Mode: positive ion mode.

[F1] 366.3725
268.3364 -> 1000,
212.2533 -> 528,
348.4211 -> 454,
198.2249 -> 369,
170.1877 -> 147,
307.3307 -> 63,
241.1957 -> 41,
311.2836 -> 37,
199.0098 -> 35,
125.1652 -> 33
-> Ion formula C24H48NO+; adduct and structure open. This scan alone may not settle the call. Some main peaks are unassigned, so the spectrum may be mixed. Retention time: 1787 s.

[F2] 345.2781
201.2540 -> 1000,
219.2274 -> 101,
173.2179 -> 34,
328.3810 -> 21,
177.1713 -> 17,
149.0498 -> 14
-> Tentative composition C23H37O2+. This scan alone may not settle the call. Some main peaks are unassigned, so the spectrum may be mixed. Retention time: 1797 s.

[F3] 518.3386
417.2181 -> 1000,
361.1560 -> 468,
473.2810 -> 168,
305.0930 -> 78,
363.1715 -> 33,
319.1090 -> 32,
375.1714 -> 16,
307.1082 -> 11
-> Mass differences fit C2H7N to 473.2810. Formula candidates: C30H49NO4P+, score 0.35. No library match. Retention time: 1817 s.

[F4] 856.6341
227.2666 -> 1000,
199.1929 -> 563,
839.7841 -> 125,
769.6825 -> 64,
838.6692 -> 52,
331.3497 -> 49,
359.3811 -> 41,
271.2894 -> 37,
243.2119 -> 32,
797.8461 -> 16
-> Tentative composition C44H90NO14+. This scan alone may not settle the call. Some main peaks are unassigned, so the spectrum may be mixed. Retention time: 1806 s.

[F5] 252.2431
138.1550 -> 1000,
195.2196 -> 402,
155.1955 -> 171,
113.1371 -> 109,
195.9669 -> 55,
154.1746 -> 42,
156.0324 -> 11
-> Ion formula C15H30N3+; adduct and structure open. This scan alone may not settle the call. Some main peaks are unassigned, so the spectrum may be mixed. Retention time: 1778 s.

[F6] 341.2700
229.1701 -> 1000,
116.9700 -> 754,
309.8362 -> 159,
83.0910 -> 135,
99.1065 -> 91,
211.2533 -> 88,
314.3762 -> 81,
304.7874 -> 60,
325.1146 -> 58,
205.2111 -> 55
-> Tentative composition C20H37O4+. This scan alone may not settle the call. Some main peaks are unassigned, so the spectrum may be mixed. Retention time: 1795 s.

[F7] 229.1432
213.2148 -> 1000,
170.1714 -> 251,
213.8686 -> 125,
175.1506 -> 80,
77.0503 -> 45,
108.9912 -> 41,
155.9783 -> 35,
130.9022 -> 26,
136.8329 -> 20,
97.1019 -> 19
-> Tentative composition C12H21O4+. This scan alone may not settle the call. Some main peaks are unassigned, so the spectrum may be mixed. Retention time: 1786 s.

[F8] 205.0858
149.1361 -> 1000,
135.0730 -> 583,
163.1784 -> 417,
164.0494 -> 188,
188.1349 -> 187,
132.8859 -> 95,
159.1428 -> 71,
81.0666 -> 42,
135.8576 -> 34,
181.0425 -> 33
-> Tentative composition C12H13O3+. This scan alone may not settle the call. Some main peaks are unassigned, so the spectrum may be mixed. Retention time: 1779 s.

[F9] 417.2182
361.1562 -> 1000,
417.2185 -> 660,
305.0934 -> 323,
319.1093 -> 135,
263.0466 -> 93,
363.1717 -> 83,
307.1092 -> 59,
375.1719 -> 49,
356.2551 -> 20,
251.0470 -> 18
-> Mass differences fit C4H8 to 361.1562. Formula candidates: C24H34O4P+, score 0.36. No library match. Retention time: 1813 s.

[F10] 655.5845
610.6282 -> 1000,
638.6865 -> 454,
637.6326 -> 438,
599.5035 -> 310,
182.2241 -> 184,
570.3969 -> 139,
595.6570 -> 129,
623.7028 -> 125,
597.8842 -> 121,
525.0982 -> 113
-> Likely inorganic or metal-containing ion. Estimated probability 0.65. Retention time: 1809 s.

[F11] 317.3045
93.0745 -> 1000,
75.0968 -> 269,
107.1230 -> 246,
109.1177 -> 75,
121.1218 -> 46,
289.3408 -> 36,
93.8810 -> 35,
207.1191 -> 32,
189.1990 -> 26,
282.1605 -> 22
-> Ion formula C19H41O3+; adduct and structure open. This scan alone may not settle the call. Some main peaks are unassigned, so the spectrum may be mixed. Retention time: 1796 s.

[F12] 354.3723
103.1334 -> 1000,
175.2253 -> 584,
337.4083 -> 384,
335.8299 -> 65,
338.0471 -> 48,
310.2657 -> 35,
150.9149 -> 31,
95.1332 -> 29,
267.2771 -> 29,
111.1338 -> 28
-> Tentative composition C23H48NO+. This scan alone may not settle the call. Some main peaks are unassigned, so the spectrum may be mixed. Retention time: 1788 s.

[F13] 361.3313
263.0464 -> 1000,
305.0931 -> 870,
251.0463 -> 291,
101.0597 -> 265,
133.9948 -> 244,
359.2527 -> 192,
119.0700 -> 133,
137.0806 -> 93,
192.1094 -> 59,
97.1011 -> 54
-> Low-mass fragments fit 119.0700 C5H11O3+, 97.1011 C7H13+. No formula scored well. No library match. Retention time: 1811 s.

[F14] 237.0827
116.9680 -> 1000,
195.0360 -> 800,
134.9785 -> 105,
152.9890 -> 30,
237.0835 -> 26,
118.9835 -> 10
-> Likely calcium adduct ion: CaC8H21O3S+. Estimated probability 0.93. Retention time: 1801 s.

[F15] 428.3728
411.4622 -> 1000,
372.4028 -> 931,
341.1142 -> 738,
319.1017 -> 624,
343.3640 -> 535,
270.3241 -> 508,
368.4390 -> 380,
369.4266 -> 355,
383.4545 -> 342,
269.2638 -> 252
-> Tentative composition C25H50NO4+. Some main peaks are unassigned, so the spectrum may be mixed. Retention time: 1784 s.

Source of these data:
Organism or sample type: Homo sapiens
Instrument: LTQ Orbitrap Velos
Treatment: icMERS-CoV infection
Time: 0 h
Material: primary human airway epithelial cells
Method: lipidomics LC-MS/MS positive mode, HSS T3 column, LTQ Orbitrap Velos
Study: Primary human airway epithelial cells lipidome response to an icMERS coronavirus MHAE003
